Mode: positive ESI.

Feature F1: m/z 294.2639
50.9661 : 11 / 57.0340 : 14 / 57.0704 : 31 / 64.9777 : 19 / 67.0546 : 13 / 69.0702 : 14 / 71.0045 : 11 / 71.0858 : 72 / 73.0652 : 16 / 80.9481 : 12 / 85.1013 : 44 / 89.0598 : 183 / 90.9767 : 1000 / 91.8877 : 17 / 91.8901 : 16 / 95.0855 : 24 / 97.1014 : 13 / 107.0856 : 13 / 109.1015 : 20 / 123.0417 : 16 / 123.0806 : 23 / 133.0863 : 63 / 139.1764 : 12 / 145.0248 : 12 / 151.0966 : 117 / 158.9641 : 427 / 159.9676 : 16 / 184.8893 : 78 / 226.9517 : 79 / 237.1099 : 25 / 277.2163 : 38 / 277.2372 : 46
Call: Ion C15H36NO4+, likely [M+NH4]+ of C15H32O4; structure open. Some main peaks are unassigned, so the spectrum may be mixed. tR 301 s.

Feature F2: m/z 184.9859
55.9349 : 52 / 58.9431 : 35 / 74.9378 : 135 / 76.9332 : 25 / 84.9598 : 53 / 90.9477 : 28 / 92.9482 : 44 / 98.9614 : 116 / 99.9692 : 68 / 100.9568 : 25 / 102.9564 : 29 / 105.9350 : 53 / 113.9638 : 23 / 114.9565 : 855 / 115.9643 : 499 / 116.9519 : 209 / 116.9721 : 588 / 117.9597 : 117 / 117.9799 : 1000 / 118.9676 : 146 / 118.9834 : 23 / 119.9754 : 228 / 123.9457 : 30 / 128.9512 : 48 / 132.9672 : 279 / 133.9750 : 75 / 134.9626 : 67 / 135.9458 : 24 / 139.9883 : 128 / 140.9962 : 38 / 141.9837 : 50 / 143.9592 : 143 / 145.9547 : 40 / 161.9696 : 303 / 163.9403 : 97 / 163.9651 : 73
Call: Reads as inorganic or metal-containing ion. tR 303 s.

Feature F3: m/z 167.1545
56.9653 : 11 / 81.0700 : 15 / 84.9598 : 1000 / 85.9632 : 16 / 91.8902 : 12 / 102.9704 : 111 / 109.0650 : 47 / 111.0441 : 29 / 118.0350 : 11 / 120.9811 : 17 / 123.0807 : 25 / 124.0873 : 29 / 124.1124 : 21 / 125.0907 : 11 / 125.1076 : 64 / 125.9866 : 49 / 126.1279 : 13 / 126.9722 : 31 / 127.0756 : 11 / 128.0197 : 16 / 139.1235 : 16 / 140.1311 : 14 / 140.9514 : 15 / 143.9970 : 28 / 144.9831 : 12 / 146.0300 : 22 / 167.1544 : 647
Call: Tentative composition C10H19N2+. The call may need more than this one scan. Some main peaks are unassigned, so the spectrum may be mixed. tR 308 s.

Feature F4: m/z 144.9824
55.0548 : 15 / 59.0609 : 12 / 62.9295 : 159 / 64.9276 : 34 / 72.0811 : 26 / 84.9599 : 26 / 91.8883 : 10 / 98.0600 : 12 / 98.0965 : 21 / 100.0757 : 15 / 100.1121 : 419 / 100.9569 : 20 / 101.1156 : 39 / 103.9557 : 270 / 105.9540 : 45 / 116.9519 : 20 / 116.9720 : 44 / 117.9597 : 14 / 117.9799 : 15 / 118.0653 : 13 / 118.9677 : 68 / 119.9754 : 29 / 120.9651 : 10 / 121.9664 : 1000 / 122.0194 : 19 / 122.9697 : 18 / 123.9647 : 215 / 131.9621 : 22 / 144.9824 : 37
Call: Reads as inorganic or metal-containing ion. tR 309 s.

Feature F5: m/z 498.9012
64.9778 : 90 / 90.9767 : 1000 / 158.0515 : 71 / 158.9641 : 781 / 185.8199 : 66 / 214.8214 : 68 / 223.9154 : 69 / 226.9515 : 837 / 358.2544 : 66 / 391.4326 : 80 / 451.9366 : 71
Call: Reads as salt cluster ion (C7H3O10F6Na6+). tR 310 s.

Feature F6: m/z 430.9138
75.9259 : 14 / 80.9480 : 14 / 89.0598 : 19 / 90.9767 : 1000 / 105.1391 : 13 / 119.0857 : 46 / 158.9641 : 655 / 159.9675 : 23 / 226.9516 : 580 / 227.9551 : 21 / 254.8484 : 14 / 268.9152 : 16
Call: Reads as salt cluster ion (C6H6O12Na7+). tR 310 s.

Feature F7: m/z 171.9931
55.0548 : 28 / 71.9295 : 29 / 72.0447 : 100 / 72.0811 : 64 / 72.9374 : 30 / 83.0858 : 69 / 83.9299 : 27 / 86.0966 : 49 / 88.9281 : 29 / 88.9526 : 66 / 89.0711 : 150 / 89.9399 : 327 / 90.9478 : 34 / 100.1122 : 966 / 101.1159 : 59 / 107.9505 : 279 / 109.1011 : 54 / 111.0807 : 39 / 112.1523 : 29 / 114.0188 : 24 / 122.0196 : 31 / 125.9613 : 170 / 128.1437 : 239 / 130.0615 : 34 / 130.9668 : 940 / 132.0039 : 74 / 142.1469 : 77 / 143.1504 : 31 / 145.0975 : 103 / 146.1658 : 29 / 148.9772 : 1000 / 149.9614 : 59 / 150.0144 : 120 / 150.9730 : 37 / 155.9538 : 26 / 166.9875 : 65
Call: Reads as inorganic or metal-containing ion. tR 311 s.

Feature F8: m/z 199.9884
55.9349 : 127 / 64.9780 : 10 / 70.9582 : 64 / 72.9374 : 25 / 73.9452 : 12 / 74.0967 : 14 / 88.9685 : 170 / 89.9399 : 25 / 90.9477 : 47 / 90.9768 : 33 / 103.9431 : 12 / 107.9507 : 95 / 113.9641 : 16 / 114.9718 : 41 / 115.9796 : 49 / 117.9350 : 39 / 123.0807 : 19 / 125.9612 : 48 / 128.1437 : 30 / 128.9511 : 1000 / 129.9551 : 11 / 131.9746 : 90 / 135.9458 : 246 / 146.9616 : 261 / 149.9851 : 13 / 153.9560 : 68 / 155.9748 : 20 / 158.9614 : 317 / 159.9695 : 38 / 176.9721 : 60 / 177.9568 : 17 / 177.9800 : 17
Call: Reads as inorganic or metal-containing ion. tR 312 s.

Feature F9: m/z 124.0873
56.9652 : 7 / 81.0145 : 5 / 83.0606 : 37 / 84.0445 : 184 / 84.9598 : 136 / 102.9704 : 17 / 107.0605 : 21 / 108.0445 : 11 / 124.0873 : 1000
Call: Tentative composition C6H10N3+. The call may need more than this one scan. tR 312 s.

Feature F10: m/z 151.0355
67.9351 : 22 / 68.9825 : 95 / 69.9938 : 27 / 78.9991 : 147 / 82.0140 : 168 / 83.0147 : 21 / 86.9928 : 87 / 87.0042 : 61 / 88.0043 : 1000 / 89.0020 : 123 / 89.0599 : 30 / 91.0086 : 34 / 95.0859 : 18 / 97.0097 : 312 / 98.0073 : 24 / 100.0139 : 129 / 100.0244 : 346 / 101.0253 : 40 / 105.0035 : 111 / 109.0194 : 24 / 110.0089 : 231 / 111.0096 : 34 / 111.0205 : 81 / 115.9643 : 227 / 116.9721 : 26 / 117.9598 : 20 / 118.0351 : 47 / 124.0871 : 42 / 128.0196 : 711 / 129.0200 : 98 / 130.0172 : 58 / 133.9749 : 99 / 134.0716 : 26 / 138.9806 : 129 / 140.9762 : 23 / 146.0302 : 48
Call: Reads as magnesium adduct ion (MgC5H7N2O2+). This scan alone may not settle the call. tR 312 s.

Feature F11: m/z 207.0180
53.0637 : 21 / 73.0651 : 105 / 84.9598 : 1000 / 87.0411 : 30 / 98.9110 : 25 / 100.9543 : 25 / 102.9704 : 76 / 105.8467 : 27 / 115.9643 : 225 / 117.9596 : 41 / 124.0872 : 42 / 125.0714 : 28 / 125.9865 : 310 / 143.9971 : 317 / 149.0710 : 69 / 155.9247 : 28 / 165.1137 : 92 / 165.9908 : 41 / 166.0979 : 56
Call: Reads as inorganic or metal-containing ion. tR 313 s.

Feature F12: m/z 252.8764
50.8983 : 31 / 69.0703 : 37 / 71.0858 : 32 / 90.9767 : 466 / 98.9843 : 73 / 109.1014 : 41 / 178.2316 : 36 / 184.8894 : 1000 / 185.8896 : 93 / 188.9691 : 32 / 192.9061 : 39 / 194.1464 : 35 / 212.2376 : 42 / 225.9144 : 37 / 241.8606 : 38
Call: Reads as inorganic or metal-containing ion. tR 314 s.

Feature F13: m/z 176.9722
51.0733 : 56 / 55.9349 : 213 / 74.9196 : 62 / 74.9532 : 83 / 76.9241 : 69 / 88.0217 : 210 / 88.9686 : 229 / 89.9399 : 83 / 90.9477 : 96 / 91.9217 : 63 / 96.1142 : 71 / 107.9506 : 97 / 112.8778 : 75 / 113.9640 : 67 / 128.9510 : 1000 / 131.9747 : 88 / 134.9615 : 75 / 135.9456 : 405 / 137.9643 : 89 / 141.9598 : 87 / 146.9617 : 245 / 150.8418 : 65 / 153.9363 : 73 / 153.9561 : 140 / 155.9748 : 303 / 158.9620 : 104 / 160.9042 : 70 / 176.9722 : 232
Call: Reads as inorganic or metal-containing ion. tR 314 s.

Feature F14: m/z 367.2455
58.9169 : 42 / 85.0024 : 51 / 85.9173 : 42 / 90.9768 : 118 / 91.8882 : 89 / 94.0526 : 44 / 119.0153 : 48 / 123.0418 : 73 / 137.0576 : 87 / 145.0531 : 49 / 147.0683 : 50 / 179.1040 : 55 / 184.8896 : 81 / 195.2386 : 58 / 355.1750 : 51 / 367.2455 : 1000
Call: Tentative composition C19H36NaO5+. Another ion of the same compound would help confirm this. tR 315 s.

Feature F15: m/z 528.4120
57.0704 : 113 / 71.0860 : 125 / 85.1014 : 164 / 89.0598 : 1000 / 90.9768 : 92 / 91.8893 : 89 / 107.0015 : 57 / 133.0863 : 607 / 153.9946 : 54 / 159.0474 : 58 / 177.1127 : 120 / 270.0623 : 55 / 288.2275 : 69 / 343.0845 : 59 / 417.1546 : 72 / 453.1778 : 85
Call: Tentatively CCCCCCCCCCOCCOCCOCCOCCOCCOCCOCCOCCO or a related isomer (C26H54O9, [M+NH4]+). Class: Organooxygen compounds. tR 316 s.
Ranked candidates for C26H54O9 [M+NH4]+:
  CCCCCCCCCCOCCOCCOCCOCCOCCOCCOCCOCCO, p=0.68
  not listed, p=0.32
Peaks:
  177.1127 = C8H17O4+
  133.0863 = C6H13O3+
  89.0598 = C4H9O2+
  85.1014 = C6H13+
  71.0860 = C5H11+
  57.0704 = C4H9+

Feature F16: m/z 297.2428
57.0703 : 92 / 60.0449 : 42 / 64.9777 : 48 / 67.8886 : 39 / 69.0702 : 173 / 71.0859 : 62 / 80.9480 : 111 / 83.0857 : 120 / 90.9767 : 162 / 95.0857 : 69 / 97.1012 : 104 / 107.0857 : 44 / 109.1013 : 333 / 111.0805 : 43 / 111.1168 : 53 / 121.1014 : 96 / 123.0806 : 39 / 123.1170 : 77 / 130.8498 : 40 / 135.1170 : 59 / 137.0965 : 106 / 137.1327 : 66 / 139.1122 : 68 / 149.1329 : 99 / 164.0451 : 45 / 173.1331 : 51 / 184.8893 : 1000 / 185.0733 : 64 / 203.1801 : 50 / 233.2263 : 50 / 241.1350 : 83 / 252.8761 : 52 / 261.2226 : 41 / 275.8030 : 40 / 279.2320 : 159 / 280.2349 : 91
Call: Composition C18H33O3+; not identified further. Some main peaks are unassigned, so the spectrum may be mixed. tR 318 s.

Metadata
MS platform: Q Exactive
Study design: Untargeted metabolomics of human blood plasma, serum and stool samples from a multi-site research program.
Sample: run type: blank
Title: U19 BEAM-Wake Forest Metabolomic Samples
